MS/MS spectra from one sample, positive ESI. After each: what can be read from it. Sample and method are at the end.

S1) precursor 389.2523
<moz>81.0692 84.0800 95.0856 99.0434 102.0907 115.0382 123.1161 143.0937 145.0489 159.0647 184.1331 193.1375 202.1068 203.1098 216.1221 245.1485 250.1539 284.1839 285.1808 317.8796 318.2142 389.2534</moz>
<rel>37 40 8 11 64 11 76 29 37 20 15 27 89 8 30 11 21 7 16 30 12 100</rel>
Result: Low-mass fragments fit 123.1161 C9H15+, 115.0382 C5H7O3+, 95.0856 C7H11+, 84.0800 C5H10N+, 81.0692 C6H9+. Formula: undetermined. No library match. Retention 23.0 min.

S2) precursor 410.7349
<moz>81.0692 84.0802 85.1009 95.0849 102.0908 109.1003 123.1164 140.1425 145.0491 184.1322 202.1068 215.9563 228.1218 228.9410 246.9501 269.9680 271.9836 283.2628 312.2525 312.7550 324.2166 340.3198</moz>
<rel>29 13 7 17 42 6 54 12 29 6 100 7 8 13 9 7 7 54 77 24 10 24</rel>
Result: Low-mass fragments fit 140.1425 C9H18N+, 123.1164 C9H15+, 109.1003 C8H13+, 95.0849 C7H11+, 85.1009 C6H13+, 84.0802 C5H10N+, 81.0692 C6H9+. Formula: undetermined. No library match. Retention 22.9 min.

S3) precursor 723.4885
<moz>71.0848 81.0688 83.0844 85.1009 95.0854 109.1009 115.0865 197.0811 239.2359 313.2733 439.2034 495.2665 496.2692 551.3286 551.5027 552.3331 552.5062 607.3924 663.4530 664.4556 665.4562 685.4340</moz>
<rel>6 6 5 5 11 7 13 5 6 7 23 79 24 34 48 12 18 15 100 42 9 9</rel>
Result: Low-mass fragments fit 115.0865 C5H11N2O+, 109.1009 C8H13+, 95.0854 C7H11+, 83.0844 C6H11+, 71.0848 C5H11+. Formula: undetermined. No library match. Retention 22.5 min.

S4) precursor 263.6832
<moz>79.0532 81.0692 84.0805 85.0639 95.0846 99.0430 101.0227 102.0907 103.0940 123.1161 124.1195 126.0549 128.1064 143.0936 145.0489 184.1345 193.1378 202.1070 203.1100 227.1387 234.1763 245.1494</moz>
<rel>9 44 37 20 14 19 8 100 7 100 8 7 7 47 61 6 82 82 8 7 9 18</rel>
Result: Formula: undetermined. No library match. Retention 23.0 min.

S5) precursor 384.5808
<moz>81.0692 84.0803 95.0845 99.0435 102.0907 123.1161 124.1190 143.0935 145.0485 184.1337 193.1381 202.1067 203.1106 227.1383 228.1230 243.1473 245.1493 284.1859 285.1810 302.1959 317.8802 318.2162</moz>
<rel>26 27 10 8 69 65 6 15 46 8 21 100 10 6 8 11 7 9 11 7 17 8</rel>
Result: Low-mass fragments fit 123.1161 C9H15+, 95.0845 C7H11+, 84.0803 C5H10N+, 81.0692 C6H9+. Formula: undetermined. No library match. Retention 23.0 min.

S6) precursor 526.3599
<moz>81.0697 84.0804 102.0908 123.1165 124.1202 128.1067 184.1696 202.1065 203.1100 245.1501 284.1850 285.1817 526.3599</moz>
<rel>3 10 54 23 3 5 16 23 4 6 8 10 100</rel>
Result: Low-mass fragments fit 123.1165 C9H15+, 84.0804 C5H10N+, 81.0697 C6H9+. Formula: undetermined. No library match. Retention 23.0 min.

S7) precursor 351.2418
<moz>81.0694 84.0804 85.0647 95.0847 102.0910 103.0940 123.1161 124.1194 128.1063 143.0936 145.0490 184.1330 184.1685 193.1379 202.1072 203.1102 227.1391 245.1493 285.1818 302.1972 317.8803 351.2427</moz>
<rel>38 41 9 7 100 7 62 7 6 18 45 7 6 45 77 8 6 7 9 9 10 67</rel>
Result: Low-mass fragments fit 123.1161 C9H15+, 95.0847 C7H11+, 84.0804 C5H10N+, 81.0694 C6H9+. Formula: undetermined. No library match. Retention 23.0 min.

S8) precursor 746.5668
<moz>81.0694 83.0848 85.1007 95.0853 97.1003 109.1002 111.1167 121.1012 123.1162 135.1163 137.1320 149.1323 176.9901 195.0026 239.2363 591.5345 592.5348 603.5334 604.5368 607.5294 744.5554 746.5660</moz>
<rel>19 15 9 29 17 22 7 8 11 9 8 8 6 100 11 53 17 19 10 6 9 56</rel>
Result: Tentative composition C41H81NO8P+. Retention 22.7 min.
Peak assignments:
- 746.5660 C41H81NO8P+ precursor
- 607.5294 C38H71O5+
- 603.5334 C39H71O4+
- 591.5345 C38H71O4+
- 239.2363 C16H31O+
- 149.1323 C11H17+
- 137.1320 C10H17+
- 135.1163 C10H15+
- 123.1162 C9H15+
- 121.1012 C9H13+
- 111.1167 C8H15+
- 109.1002 C8H13+
- 97.1003 C7H13+
- 95.0853 C7H11+
- 85.1007 C6H13+
- 83.0848 C6H11+
- 81.0694 C6H9+

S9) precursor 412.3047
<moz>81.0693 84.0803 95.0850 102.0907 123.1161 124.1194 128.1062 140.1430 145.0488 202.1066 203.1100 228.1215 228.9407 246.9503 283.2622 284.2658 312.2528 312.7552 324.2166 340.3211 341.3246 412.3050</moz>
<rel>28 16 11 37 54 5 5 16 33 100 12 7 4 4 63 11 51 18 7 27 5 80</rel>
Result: Tentative composition C23H42NO5+. Retention 22.9 min.
Peak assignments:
- 412.3050 C23H42NO5+ precursor
- 340.3211 C21H42NO2+ (C2O3 lost)
- 324.2166 C18H30NO4+ (C5H12O lost)
- 312.2528 C18H34NO3+
- 283.2622 C18H35O2+
- 228.1215 C11H18NO4+
- 202.1066 C9H16NO4+
- 145.0488 C6H9O4+
- 140.1430 C9H18N+
- 128.1062 C7H14NO+
- 123.1161 C9H15+
- 102.0907 C5H12NO+
- 95.0850 C7H11+
- 84.0803 C5H10N+
- 81.0693 C6H9+

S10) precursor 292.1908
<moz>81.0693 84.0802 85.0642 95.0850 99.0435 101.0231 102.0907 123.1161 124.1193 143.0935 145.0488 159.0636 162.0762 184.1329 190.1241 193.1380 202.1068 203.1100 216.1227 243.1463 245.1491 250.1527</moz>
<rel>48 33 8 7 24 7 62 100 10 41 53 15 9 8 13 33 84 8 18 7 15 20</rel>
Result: Low-mass fragments fit 123.1161 C9H15+, 101.0231 C4H5O3+, 95.0850 C7H11+, 84.0802 C5H10N+, 81.0693 C6H9+. Formula: undetermined. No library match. Retention 23.0 min.

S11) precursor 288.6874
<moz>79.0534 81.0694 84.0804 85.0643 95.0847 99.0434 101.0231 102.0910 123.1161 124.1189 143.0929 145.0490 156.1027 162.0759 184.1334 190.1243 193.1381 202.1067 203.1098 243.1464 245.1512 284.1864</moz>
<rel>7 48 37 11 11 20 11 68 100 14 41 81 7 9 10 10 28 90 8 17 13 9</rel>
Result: Low-mass fragments fit 84.0804 C5H10N+, 81.0694 C6H9+, 79.0534 C6H7+. Formula: undetermined. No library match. Retention 23.0 min.

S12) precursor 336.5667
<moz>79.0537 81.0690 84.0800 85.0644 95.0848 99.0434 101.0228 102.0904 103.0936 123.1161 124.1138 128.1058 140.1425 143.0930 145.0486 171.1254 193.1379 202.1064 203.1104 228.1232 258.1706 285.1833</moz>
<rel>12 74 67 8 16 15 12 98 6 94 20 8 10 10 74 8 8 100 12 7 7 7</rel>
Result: Low-mass fragments fit 123.1161 C9H15+, 101.0228 C4H5O3+, 95.0848 C7H11+, 84.0800 C5H10N+, 81.0690 C6H9+, 79.0537 C6H7+. Formula: undetermined. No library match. Retention 23.1 min.

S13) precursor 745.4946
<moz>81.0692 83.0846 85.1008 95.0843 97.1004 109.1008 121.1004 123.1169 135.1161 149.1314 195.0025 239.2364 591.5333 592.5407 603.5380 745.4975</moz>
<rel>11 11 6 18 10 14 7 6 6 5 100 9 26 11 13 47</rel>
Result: Likely formula C38H75O10P ([M+Na]+, ion C38H75NaO10P+). Likely class: Glycerophospholipids. Retention 22.5 min.
Peak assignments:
- 745.4975 C38H75NaO10P+ precursor
- 591.5333 C36H72NaO4+
- 239.2364 C16H31O+
- 195.0025 C3H9NaO6P+
- 149.1314 C11H17+
- 135.1161 C10H15+
- 123.1169 C9H15+
- 121.1004 C9H13+
- 109.1008 C8H13+
- 97.1004 C7H13+
- 95.0843 C7H11+
- 85.1008 C6H13+
- 83.0846 C6H11+
- 81.0692 C6H9+

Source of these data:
Sample origin: Burkholderia cenocepacia
Instrument: impact II
Preparation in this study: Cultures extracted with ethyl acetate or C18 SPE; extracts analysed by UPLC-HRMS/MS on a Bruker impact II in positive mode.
Sample metadata: medium: M9 minimal medium; extract: ethyl acetate; strain: J2315; method: positive mode, impact II; genotype: wild type
Project: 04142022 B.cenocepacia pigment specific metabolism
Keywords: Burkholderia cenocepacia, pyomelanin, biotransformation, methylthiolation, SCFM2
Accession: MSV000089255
